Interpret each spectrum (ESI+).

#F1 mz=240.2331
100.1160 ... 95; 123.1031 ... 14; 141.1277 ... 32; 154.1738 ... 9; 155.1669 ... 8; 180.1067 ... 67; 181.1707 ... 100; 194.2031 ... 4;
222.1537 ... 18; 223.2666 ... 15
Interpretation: Best ion formula, uncertain: C15H30NO+. A better scan would help confirm this. tR 30.5 min.

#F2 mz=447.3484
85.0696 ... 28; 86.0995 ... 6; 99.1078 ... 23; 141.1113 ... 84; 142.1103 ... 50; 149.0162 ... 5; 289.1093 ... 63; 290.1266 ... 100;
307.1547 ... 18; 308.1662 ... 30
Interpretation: Best ion formula, uncertain: C28H47O4+. A better scan would help confirm this. Much of the strong signal is not assigned to this ion. tR 30.7 min.

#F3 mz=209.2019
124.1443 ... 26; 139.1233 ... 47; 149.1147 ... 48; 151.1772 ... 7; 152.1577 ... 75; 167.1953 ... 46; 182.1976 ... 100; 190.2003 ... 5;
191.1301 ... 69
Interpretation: Likely siloxane background ion. A better scan would help confirm this. tR 30.7 min.

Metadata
Organism: Homo sapiens
Mass spectrometer: LTQ Velos ETD
Run details: clinical group: reference population, no known metabolic disease; material: cerebrospinal fluid; method: LC-MS/MS lipidomics, positive mode
Dataset: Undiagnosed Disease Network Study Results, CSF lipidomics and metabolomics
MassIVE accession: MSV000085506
